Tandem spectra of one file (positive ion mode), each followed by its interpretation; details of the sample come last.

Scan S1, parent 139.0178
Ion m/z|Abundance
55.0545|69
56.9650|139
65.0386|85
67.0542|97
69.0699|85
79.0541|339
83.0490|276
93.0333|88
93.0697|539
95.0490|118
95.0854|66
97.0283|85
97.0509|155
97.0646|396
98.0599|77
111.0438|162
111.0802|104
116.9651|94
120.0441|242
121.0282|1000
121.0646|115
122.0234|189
Best ion formula, uncertain: C10H3O+. Possibly formed in the source. Much of the strong signal is not assigned to this ion. It comes off at 28 s.

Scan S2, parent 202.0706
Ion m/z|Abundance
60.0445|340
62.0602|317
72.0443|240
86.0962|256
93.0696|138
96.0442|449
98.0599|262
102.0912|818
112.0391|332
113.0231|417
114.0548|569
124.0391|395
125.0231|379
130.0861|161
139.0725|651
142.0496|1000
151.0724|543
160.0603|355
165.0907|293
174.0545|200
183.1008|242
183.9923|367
Best ion formula, uncertain: C8H12NO5+. It comes off at 29 s.
Peak formulas, by exact mass: m/z 160.0603 C6H10NO4+ (loss of C2H2O); m/z 142.0496 C6H8NO3+ (loss of C2H4O2); m/z 130.0861 C6H12NO2+ (loss of C2O3); m/z 125.0231 C6H5O3+ (loss of C2H7NO2); m/z 124.0391 C6H6NO2+ (loss of C2H6O3); m/z 114.0548 C5H8NO2+ (loss of C3H4O3); m/z 113.0231 C5H5O3+ (loss of C3H7NO2); m/z 112.0391 C5H6NO2+ (loss of C3H6O3); m/z 102.0912 C5H12NO+ (loss of C3O4); m/z 98.0599 C5H8NO+ (loss of C3H4O4); m/z 96.0442 C5H6NO+ (loss of C3H6O4); m/z 93.0696 C7H9+ (loss of CH3NO5); m/z 86.0962 C5H12N+ (loss of C3O5); m/z 72.0443 C3H6NO+ (loss of C5H6O4); m/z 62.0602 C2H8NO+ (loss of C6H4O4); m/z 60.0445 C2H6NO+ (loss of C6H6O4)
Chance of each structure for C8H13NO6 [M+H-H2O]+: CC(=O)NC1C(=O)OC(CO)C(O)C1O: 18%; other: 82%

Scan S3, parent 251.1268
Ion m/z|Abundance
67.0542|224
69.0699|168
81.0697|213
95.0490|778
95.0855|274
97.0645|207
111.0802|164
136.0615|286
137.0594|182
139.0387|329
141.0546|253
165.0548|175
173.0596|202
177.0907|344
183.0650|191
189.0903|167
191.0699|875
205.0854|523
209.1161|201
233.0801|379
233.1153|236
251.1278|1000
C14H19O4+; most likely C14H18O4 as [M+H]+. No structure assigned. It comes off at 30 s.
Peak formulas, by exact mass: m/z 251.1278 C14H19O4+ precursor; m/z 209.1161 C12H17O3+ (loss of C2H2O); m/z 205.0854 C12H13O3+ (loss of C2H6O); m/z 191.0699 C11H11O3+ (loss of C3H8O); m/z 189.0903 C12H13O2+ (loss of C2H6O2); m/z 183.0650 C9H11O4+ (loss of C5H8); m/z 177.0907 C11H13O2+ (loss of C3H6O2); m/z 173.0596 C11H9O2+ (loss of C3H10O2); m/z 165.0548 C9H9O3+ (loss of C5H10O); m/z 141.0546 C7H9O3+ (loss of C7H10O); m/z 139.0387 C7H7O3+ (loss of C7H12O); m/z 137.0594 C8H9O2+ (loss of C6H10O2); m/z 111.0802 C7H11O+ (loss of C7H8O3); m/z 97.0645 C6H9O+ (loss of C8H10O3); m/z 95.0855 C7H11+ (loss of C7H8O4); m/z 95.0490 C6H7O+ (loss of C8H12O3); m/z 81.0697 C6H9+ (loss of C8H10O4); m/z 69.0699 C5H9+ (loss of C9H10O4); m/z 67.0542 C5H7+ (loss of C9H12O4)

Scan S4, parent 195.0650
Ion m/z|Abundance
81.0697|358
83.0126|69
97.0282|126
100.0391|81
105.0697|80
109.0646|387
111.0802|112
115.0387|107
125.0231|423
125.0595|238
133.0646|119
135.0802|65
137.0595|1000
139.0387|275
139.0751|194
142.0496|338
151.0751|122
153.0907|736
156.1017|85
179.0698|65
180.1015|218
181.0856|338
C10H11O4+; most likely C10H10O4 as [M+H]+. No structure assigned. It comes off at 30 s.
Peak formulas, by exact mass: m/z 151.0751 C9H11O2+ (loss of CO2); m/z 139.0751 C8H11O2+ (loss of C2O2); m/z 139.0387 C7H7O3+ (loss of C3H4O); m/z 137.0595 C8H9O2+ (loss of C2H2O2); m/z 133.0646 C9H9O+ (loss of CH2O3); m/z 125.0595 C7H9O2+ (loss of C3H2O2); m/z 125.0231 C6H5O3+ (loss of C4H6O); m/z 115.0387 C5H7O3+ (loss of C5H4O); m/z 111.0802 C7H11O+ (loss of C3O3); m/z 109.0646 C7H9O+ (loss of C3H2O3); m/z 105.0697 C8H9+ (loss of C2H2O4); m/z 97.0282 C5H5O2+ (loss of C5H6O2); m/z 83.0126 C4H3O2+ (loss of C6H8O2); m/z 81.0697 C6H9+ (loss of C4H2O4)

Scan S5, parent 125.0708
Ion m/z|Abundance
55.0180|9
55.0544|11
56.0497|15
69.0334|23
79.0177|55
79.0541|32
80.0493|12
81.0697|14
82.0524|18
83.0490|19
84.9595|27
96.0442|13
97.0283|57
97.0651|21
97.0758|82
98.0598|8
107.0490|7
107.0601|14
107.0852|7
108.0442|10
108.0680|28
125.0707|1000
C6H9N2O+; most likely C6H8N2O as [M+H]+. No structure assigned. It comes off at 30 s.
Peak formulas, by exact mass: m/z 125.0707 C6H9N2O+ precursor; m/z 108.0680 C6H8N2+•; m/z 108.0442 C6H6NO+ (loss of NH3); m/z 107.0601 C6H7N2+ (loss of H2O); m/z 98.0598 C5H8NO+ (loss of HCN); m/z 97.0758 C5H9N2+ (loss of CO); m/z 96.0442 C5H6NO+ (loss of CH3N); m/z 83.0490 C5H7O+ (loss of CH2N2); m/z 80.0493 C5H6N+ (loss of CH3NO); m/z 79.0177 C5H3O+ (loss of CH6N2); m/z 69.0334 C4H5O+ (loss of C2H4N2); m/z 56.0497 C3H6N+ (loss of C3H3NO); m/z 55.0544 C4H7+ (loss of C2H2N2O); m/z 55.0180 C3H3O+ (loss of C3H6N2)

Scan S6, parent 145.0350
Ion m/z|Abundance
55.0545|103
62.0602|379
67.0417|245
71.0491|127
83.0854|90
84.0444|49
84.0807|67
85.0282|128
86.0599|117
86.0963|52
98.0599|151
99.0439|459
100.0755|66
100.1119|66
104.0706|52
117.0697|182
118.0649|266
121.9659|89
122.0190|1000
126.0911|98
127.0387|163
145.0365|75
Small ions: 99.0439 C5H7O2+, 85.0282 C4H5O2+, 71.0491 C4H7O+. No formula scored well. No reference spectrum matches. It comes off at 31 s.

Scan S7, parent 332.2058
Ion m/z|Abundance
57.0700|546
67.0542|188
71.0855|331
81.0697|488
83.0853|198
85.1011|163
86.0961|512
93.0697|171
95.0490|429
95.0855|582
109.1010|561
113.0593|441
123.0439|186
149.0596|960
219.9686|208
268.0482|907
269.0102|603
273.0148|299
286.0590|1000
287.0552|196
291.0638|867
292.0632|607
Best ion formula, uncertain: C16H30NO6+. A better scan would help confirm this. It comes off at 32 s.
Peak formulas, by exact mass: m/z 149.0596 C9H9O2+ (loss of C7H21NO4); m/z 123.0439 C7H7O2+; m/z 113.0593 C6H9O2+; m/z 109.1010 C8H13+; m/z 95.0855 C7H11+; m/z 95.0490 C6H7O+; m/z 93.0697 C7H9+; m/z 85.1011 C6H13+; m/z 83.0853 C6H11+; m/z 81.0697 C6H9+; m/z 71.0855 C5H11+; m/z 67.0542 C5H7+; m/z 57.0700 C4H9+

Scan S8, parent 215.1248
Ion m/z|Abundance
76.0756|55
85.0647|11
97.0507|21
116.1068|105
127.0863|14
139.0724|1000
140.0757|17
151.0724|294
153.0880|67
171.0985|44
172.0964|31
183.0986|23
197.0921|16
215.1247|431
[M+H]+ of C7H14N6O2; best candidate, uncertain: 2-N,4-N-bis(methoxymethyl)-1,3,5-triazine-2,4,6-triamine, COCNc1nc(N)nc(NCOC)n1. It comes off at 32 s.
Peak formulas, by exact mass: m/z 215.1247 C7H15N6O2+ precursor; m/z 76.0756 C3H10NO+ (loss of C4H5N5O)
Chance of each structure for C7H14N6O2 [M+H]+: 2-N,4-N-bis(methoxymethyl)-1,3,5-triazine-2,4,6-triamine, COCNc1nc(N)nc(NCOC)n1: 67%; 2-N,2-N-bis(methoxymethyl)-1,3,5-triazine-2,4,6-triamine, COCN(COC)c1nc(N)nc(N)n1: 10%; other: 23%

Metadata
Species: Alternaria
Mass spectrometer: Q Exactive
Run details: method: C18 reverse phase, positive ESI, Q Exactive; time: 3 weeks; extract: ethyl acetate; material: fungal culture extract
Title: Chemical and Genetic Fungal Diversity
Accession: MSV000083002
